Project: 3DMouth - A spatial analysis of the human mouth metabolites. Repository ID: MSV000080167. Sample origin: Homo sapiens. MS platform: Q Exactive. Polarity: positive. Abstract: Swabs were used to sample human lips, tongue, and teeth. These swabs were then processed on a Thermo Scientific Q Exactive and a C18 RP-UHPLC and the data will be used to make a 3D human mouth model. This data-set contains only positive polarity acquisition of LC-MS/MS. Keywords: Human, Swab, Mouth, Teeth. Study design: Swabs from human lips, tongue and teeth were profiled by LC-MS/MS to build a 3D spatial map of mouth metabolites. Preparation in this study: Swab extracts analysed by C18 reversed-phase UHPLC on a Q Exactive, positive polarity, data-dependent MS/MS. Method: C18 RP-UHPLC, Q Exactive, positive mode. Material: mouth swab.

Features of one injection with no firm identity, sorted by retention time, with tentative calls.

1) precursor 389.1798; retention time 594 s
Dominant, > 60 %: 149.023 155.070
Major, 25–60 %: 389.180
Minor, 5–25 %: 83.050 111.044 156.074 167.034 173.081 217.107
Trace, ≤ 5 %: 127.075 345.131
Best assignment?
Tentatively 1,4,7,14,17-pentaoxacyclotricosane-8,13,18,23-tetrone, O=C1CCCCC(=O)OCCOC(=O)CCCCC(=O)OCCOCCO1 (C18H28O9, [M+H]+). Confidence 0.65.
Structure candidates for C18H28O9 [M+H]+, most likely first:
- 1,4,7,14,17-pentaoxacyclotricosane-8,13,18,23-tetrone, O=C1CCCCC(=O)OCCOC(=O)CCCCC(=O)OCCOCCO1: 0.65
- other: 0.35
Peak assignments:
- 83.050: C5H7O+
- 111.044: C6H7O2+
- 127.075: C7H11O2+
- 149.023: C8H5O3+
- 167.034: C8H7O4+
- 173.081: C8H13O4+
- 217.107: C10H17O5+ (C8H12O4 lost)
- 389.180: C18H29O9+ (precursor)

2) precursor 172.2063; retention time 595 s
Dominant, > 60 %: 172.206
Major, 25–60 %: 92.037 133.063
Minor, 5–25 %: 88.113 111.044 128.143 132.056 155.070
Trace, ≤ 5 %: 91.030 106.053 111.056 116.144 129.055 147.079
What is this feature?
Ion formula probably C11H26N+. The call may need more than this one scan.

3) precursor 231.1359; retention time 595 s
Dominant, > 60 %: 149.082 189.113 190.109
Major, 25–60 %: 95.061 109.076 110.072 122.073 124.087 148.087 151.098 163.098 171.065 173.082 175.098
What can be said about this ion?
Candidate ion formulas, none certain: C11H15N6+ 0.61; C10H19N2O4+ 0.13. If C11H15N6+: main product ions: 190.109 C9H12N5+, 189.113 C10H13N4+, 175.098 C9H11N4+, 173.082 C9H9N4+, 163.098 C8H11N4+, 151.098 C7H11N4+, 149.082 C7H9N4+, 148.087 C8H10N3+, 124.087 C6H10N3+, 122.073 C6H8N3+, 110.072 C5H8N3+, 109.076 C6H9N2+, 95.061 C5H7N2+.

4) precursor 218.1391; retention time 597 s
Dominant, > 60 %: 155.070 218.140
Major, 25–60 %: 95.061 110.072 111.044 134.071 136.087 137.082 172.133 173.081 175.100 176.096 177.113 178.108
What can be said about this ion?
Ion formula probably C10H20NO4+. Confidence 0.85.
Peak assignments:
- 111.044: C6H7O2+ (C4H13NO2 lost)
- 137.082: C5H13O4+ (C5H7N lost)
- 172.133: C9H18NO2+ (CH2O2 lost)
- 173.081: C8H13O4+ (C2H7N lost)
- 177.113: C8H17O4+ (C2H3N lost)
- 178.108: C7H16NO4+ (C3H4 lost)
- 218.140: C10H20NO4+ (precursor)

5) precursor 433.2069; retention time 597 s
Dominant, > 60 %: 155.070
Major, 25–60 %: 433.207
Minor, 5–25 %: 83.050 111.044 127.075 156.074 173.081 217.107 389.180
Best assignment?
Tentatively 1,4,7,14,17,20-hexaoxacyclohexacosane-8,13,21,26-tetrone, O=C1CCCCC(=O)OCCOCCOC(=O)CCCCC(=O)OCCOCCO1 (C20H32O10, [M+H]+). Confidence 0.67.
Structure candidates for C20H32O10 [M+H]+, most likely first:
- 1,4,7,14,17,20-hexaoxacyclohexacosane-8,13,21,26-tetrone, O=C1CCCCC(=O)OCCOCCOC(=O)CCCCC(=O)OCCOCCO1: 0.67
- other: 0.33
Peak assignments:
- 83.050: C5H7O+
- 111.044: C6H7O2+
- 127.075: C7H11O2+
- 173.081: C8H13O4+
- 217.107: C10H17O5+
- 389.180: C18H29O9+ (C2H4O lost)
- 433.207: C20H33O10+ (precursor)

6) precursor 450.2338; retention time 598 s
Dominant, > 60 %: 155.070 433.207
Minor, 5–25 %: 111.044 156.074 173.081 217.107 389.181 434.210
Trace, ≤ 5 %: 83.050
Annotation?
[M+NH4]+ of C20H32O10, probably 1,4,7,14,17,20-hexaoxacyclohexacosane-8,13,21,26-tetrone, O=C1CCCCC(=O)OCCOCCOC(=O)CCCCC(=O)OCCOCCO1. Likely class: Carboxylic acids and derivatives. Confidence 0.74.
Structure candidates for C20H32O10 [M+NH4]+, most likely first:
- 1,4,7,14,17,20-hexaoxacyclohexacosane-8,13,21,26-tetrone, O=C1CCCCC(=O)OCCOCCOC(=O)CCCCC(=O)OCCOCCO1: 0.74
- other: 0.26
Peak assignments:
- 83.050: C5H7O+
- 111.044: C6H7O2+
- 173.081: C8H13O4+
- 217.107: C10H17O5+
- 389.181: C18H29O9+ (C2H7NO lost)
- 433.207: C20H33O10+ (NH3 lost)

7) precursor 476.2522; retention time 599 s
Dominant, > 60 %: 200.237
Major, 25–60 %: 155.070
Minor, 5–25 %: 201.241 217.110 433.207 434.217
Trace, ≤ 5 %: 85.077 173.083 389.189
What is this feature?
Candidate ion formulas, none certain: C22H38NO10+ 0.22.

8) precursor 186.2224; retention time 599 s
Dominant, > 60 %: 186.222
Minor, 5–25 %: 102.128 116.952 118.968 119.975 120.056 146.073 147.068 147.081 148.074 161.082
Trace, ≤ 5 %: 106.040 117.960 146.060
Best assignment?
Ion formula probably C12H28N+.

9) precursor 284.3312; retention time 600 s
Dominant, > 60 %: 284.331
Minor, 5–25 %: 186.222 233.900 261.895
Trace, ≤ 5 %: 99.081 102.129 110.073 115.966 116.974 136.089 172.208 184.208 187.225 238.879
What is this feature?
Ion formula probably C19H42N+. This scan alone may not settle the call.

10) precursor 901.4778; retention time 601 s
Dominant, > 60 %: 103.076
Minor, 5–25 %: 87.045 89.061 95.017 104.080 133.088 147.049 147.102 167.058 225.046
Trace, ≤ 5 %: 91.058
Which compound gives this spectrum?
Small ions: 89.061 C4H9O2+, 87.045 C4H7O2+.

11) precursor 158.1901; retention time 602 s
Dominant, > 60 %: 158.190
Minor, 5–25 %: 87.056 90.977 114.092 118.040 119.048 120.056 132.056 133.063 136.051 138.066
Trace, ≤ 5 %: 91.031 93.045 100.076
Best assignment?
Not annotated.

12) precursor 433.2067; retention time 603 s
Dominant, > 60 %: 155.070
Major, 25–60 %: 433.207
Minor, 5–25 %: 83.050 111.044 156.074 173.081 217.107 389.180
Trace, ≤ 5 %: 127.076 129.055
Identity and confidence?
Tentatively 1,4,7,14,17,20-hexaoxacyclohexacosane-8,13,21,26-tetrone, O=C1CCCCC(=O)OCCOCCOC(=O)CCCCC(=O)OCCOCCO1 (C20H32O10, [M+H]+). Confidence 0.67.
Structure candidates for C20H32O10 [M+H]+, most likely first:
- 1,4,7,14,17,20-hexaoxacyclohexacosane-8,13,21,26-tetrone, O=C1CCCCC(=O)OCCOCCOC(=O)CCCCC(=O)OCCOCCO1: 0.67
- other: 0.33
Peak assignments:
- 83.050: C5H7O+
- 111.044: C6H7O2+
- 127.076: C7H11O2+
- 129.055: C6H9O3+
- 173.081: C8H13O4+
- 217.107: C10H17O5+
- 389.180: C18H29O9+ (C2H4O lost)
- 433.207: C20H33O10+ (precursor)

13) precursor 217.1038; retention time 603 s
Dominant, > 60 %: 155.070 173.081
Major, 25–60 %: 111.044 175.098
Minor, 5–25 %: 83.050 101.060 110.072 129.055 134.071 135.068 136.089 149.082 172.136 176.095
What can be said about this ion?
Unassigned.

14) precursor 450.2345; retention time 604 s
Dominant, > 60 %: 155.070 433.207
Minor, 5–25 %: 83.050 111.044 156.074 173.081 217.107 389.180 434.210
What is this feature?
[M+NH4]+ of C20H32O10, probably 1,4,7,14,17,20-hexaoxacyclohexacosane-8,13,21,26-tetrone, O=C1CCCCC(=O)OCCOCCOC(=O)CCCCC(=O)OCCOCCO1. Confidence 0.74.
Structure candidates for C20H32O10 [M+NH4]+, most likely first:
- 1,4,7,14,17,20-hexaoxacyclohexacosane-8,13,21,26-tetrone, O=C1CCCCC(=O)OCCOCCOC(=O)CCCCC(=O)OCCOCCO1: 0.74
- other: 0.26
Peak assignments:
- 83.050: C5H7O+
- 111.044: C6H7O2+
- 173.081: C8H13O4+
- 217.107: C10H17O5+
- 389.180: C18H29O9+ (C2H7NO lost)
- 433.207: C20H33O10+ (NH3 lost)

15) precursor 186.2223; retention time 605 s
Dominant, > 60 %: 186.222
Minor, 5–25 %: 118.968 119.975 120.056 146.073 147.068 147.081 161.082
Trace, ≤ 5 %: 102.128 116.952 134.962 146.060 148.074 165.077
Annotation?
Ion formula probably C12H28N+. May be an in-source fragment.
